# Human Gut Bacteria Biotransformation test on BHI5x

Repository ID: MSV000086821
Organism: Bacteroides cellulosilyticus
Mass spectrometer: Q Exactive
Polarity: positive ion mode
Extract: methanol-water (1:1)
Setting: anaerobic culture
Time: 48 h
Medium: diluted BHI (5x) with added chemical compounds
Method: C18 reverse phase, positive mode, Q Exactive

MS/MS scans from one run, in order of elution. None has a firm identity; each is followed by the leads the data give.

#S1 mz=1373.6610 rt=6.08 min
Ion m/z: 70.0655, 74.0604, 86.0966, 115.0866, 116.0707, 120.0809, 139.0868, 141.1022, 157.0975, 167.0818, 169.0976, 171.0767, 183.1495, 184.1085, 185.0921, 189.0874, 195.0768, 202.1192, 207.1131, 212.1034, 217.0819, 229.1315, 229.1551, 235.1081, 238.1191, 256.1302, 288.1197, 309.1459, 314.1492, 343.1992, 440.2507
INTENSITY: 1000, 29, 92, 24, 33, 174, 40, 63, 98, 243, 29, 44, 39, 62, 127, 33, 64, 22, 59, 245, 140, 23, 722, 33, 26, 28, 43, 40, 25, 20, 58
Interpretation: Not annotated.

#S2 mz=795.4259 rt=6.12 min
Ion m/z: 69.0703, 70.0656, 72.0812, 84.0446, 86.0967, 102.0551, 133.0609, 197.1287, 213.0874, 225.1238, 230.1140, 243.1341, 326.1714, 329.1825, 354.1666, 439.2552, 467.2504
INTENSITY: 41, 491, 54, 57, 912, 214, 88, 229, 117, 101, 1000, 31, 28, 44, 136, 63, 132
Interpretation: C36H59N8O12+; most likely C36H58N8O12 as [M+H]+. No structure assigned.

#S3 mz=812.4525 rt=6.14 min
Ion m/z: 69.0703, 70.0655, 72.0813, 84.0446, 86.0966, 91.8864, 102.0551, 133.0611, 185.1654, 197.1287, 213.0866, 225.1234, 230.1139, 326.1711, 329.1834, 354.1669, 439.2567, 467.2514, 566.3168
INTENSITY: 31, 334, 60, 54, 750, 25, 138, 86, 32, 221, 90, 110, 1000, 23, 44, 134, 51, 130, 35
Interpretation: Best ion formula, uncertain: C36H62N9O12+. This ion alone may not settle the call.

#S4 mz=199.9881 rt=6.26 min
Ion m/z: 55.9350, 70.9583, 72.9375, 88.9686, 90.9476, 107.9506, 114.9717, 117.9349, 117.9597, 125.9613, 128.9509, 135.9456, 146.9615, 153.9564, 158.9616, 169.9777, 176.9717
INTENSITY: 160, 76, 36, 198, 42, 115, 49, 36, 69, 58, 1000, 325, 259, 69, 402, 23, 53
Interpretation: Likely inorganic or metal-containing ion.

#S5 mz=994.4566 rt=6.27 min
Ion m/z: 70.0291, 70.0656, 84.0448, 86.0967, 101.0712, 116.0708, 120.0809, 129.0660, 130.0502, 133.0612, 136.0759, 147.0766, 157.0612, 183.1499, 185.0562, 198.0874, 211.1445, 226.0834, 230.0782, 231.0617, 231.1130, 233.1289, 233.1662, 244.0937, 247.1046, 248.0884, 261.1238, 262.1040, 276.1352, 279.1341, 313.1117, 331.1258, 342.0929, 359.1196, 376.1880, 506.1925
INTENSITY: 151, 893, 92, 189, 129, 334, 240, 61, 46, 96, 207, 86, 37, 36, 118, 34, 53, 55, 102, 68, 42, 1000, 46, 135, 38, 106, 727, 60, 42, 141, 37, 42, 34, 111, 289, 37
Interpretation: Unknown.

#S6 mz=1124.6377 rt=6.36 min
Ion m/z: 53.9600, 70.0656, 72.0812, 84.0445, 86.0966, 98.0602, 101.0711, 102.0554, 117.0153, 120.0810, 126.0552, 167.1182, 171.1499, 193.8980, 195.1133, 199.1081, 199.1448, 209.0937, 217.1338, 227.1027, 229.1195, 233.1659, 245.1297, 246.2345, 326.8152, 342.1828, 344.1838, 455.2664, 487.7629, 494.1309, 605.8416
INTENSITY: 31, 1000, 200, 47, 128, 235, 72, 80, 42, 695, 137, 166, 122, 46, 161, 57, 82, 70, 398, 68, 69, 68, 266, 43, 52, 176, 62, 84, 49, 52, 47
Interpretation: Unassigned.

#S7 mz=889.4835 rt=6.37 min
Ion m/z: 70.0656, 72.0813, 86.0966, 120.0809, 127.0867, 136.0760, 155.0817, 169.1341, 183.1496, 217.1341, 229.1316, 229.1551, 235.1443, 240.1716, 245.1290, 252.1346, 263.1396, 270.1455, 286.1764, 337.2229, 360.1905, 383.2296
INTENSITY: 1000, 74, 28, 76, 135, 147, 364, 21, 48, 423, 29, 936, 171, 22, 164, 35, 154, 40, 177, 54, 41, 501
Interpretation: [M+H]+ of C46H64N8O10; a weak lead is CCC(C)C(NC(=O)C1CCCN1C(=O)CNC(=O)C1CCCN1C(=O)C(Cc1ccccc1)NC(=O)C1CCCN1C(=O)C(Cc1ccc(O)cc1)NC(=O)C(N)C(C)C)C(=O)O or something close to it. Class: Carboxylic acids and derivatives.
Candidates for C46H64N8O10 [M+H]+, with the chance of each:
  CCC(C)C(NC(=O)C1CCCN1C(=O)CNC(=O)C1CCCN1C(=O)C(Cc1ccccc1)NC(=O)C1CCCN1C(=O)C(Cc1ccc(O)cc1)NC(=O)C(N)C(C)C)C(=O)O 0.23
  CCC(C)C(NC(=O)C1CCCN1C(=O)CNC(=O)C1CCCN1C(=O)C(Cc1ccccc1)NC(=O)C1CCCN1C(=O)C(NC(=O)C(N)Cc1ccc(O)cc1)C(C)C)C(=O)O (in silico) 0.03
  none of these 0.74

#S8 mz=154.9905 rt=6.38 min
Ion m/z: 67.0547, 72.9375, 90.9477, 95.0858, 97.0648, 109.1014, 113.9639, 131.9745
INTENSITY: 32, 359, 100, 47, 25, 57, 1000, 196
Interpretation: Likely inorganic or metal-containing ion.
